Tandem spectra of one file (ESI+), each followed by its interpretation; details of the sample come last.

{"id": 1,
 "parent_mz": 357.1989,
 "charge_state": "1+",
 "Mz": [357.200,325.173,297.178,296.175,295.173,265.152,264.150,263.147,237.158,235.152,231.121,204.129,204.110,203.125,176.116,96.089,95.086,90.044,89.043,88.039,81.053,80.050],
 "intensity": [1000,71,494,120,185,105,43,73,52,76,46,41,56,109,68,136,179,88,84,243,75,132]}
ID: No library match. No confident formula. Precursor loses CH4O to 325.173, C2H4O2 to 297.178. By mass alone: 95.086 C7H11+, 88.039 C3H6NO2+, 80.050 C5H6N+. RT = 5.6 min

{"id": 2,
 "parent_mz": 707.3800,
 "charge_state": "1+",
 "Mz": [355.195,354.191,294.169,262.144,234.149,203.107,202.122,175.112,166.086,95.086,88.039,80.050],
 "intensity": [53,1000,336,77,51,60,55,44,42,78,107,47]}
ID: The ion at 354.191 would be the monomer if this is a proton-bound dimer. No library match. Tentative formulas, best first: C42H51N4O6+, score 0.10. By mass alone: 95.086 C7H11+, 88.039 C3H6NO2+. RT = 5.7 min

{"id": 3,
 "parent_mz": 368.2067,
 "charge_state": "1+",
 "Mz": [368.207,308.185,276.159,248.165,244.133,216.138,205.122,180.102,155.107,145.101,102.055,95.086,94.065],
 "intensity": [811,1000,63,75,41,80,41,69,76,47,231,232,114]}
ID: C19H30NO6+; most likely C19H29NO6 as [M+H]+. No structure assigned. RT = 5.7 min.
Assigned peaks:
  94.065 C6H8N+
  95.086 C7H11+
  102.055 C4H8NO2+
  155.107 C9H15O2+
  180.102 C10H14NO2+
  205.122 C13H17O2+
  216.138 C14H18NO+
  248.165 C15H22NO2+
  276.159 C16H22NO3+ (loss of C3H8O3)
  308.185 C17H26NO4+ (loss of C2H4O2)
  368.207 C19H30NO6+ precursor

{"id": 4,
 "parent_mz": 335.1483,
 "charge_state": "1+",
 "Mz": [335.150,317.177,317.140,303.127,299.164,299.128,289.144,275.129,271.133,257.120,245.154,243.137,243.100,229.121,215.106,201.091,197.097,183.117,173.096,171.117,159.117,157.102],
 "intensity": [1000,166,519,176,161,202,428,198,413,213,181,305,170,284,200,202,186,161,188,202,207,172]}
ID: C18H23O6+; most likely C18H22O6 as [M+H]+. No structure assigned. RT = 5.7 min.
Assigned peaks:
  159.117 C12H15+
  171.117 C13H15+
  173.096 C12H13O+
  183.117 C14H15+
  197.097 C14H13O+
  201.091 C13H13O2+
  215.106 C14H15O2+
  243.137 C16H19O2+ (loss of C2H4O4)
  245.154 C16H21O2+ (loss of C2H2O4)
  271.133 C17H19O3+ (loss of CH2O2 + H2O)
  289.144 C17H21O4+ (loss of CH2O2)
  299.128 C18H19O4+ (loss of 2 H2O)
  335.150 C18H23O6+ precursor

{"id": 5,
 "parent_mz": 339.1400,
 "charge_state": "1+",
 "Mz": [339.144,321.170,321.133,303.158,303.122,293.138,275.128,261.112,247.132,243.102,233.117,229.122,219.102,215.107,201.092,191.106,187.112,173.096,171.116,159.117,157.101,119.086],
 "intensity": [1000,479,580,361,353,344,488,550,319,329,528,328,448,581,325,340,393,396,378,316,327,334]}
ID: Probably not a sample metabolite as such: calcium adduct ion, CaC17H28O2Cl+. RT = 5.7 min

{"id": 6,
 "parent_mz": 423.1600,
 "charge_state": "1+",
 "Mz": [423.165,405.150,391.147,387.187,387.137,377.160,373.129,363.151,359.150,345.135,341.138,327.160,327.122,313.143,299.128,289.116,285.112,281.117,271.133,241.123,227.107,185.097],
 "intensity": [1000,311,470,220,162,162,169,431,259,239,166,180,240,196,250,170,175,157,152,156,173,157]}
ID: Probably not a sample metabolite as such: calcium adduct ion, CaC16H33NO7S+. RT = 5.8 min

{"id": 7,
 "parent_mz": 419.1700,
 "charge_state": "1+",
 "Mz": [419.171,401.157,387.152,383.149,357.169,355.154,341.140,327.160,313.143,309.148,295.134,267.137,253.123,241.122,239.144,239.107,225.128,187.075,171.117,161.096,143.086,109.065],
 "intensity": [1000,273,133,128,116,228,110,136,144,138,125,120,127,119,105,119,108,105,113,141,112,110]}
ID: The ion is C22H27O8+. RT = 5.8 min.
Structure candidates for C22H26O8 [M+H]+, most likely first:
  pseudolaric acid C2, CC(=O)OC12CCC(C(=O)O)=CCC13CCC2C(C)(C=CC=C(C)C(=O)O)OC3=O (0.06)
  CC(=O)OC1C2C=C3C(=O)C4(C)CC(C)C(O)(O4)C4C(=O)OC25CC(C)C1(C)OC345 (0.06)
  something else (0.88)
Assigned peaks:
  109.065 C7H9O+
  143.086 C11H11+
  161.096 C11H13O+
  171.117 C13H15+
  187.075 C12H11O2+
  225.128 C16H17O+
  239.107 C16H15O2+
  241.122 C16H17O2+
  253.123 C17H17O2+
  309.148 C20H21O3+
  313.143 C19H21O4+
  327.160 C20H23O4+ (loss of C2H4O4)
  355.154 C21H23O5+ (loss of CH2O2 + H2O)
  357.169 C21H25O5+ (loss of CH2O3)
  383.149 C22H23O6+ (loss of 2 H2O)
  419.171 C22H27O8+ precursor

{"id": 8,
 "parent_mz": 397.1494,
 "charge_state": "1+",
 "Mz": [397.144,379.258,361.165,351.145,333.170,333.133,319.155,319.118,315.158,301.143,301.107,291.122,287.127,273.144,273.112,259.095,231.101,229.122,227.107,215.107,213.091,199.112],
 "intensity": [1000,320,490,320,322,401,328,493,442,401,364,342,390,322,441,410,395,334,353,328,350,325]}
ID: Probably not a sample metabolite as such: calcium adduct ion, CaC16H30O7Na+. RT = 5.8 min

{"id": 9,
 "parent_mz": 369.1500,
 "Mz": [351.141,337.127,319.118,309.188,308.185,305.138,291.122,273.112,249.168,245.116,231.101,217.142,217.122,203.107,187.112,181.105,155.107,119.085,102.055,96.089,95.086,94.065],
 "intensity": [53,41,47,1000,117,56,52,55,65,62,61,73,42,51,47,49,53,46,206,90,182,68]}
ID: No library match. No confident formula. By mass alone: 155.107 C9H15O2+, 102.055 C4H8NO2+, 95.086 C7H11+, 94.065 C6H8N+. RT = 5.8 min

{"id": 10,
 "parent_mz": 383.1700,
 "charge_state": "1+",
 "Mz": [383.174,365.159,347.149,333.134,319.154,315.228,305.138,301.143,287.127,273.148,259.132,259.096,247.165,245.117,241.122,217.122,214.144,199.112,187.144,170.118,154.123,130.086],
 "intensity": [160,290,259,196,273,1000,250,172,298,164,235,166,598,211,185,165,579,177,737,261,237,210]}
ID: C19H27O8+; most likely C19H26O8 as [M+H]+. No structure assigned. RT = 5.8 min.
Assigned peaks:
  199.112 C14H15O+
  217.122 C14H17O2+
  241.122 C16H17O2+
  245.117 C15H17O3+
  259.132 C16H19O3+
  273.148 C17H21O3+
  287.127 C17H19O4+ (loss of C2H8O4)
  301.143 C18H21O4+ (loss of CH6O4)
  305.138 C17H21O5+ (loss of C2H6O3)
  319.154 C18H23O5+ (loss of CH2O2 + H2O)
  333.134 C18H21O6+ (loss of CH6O2)
  347.149 C19H23O6+ (loss of 2 H2O)
  365.159 C19H25O7+ (loss of H2O)
  383.174 C19H27O8+ precursor

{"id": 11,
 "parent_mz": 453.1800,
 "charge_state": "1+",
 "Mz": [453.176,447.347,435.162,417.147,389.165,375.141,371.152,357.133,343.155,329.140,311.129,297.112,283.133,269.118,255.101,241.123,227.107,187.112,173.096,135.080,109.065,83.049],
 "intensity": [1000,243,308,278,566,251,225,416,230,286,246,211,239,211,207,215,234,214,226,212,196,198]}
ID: Reads as metal adduct ion. RT = 5.9 min

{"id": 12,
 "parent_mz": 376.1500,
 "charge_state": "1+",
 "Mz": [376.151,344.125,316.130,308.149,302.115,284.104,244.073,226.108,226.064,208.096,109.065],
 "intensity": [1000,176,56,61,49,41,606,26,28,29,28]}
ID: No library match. Tentative formulas, best first: C18H22N3O6+, score 0.84. If right, neutral C18H21N3O6, [M+H]+. If C18H22N3O6+: assigned ions: 344.125 C17H18N3O5+, 308.149 C16H22NO5+, 284.104 C15H14N3O3+, 226.108 C11H16NO4+, 208.096 C11H14NO3+, 109.065 C7H9O+. RT = 5.9 min

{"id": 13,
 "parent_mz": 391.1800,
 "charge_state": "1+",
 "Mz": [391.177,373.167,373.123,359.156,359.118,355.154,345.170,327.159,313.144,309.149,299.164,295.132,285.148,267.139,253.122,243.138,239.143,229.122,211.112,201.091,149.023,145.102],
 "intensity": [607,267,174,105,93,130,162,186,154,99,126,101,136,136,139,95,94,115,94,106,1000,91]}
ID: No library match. No confident formula. RT = 5.9 min

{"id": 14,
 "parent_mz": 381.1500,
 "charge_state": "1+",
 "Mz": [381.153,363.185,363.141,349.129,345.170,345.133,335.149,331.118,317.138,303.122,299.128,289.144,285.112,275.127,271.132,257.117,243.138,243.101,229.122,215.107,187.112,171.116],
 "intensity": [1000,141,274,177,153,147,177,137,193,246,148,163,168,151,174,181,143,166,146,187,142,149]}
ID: Probably not a sample metabolite as such: calcium adduct ion, CaC14H31NO6S+. RT = 5.9 min

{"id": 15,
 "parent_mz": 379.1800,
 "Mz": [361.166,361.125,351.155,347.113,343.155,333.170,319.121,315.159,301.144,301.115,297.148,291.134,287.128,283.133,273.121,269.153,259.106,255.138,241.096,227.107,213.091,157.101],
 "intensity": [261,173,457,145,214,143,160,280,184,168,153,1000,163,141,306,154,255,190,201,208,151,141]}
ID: Reads as metal adduct ion. RT = 5.9 min

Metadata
Source given for the study: environmental samples
MS platform: Q Exactive
Material: seawater dissolved organic matter
Method: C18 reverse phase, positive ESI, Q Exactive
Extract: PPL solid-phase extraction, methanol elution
Latitude and longitude as deposited: 34.85 N, 121.55 W
Data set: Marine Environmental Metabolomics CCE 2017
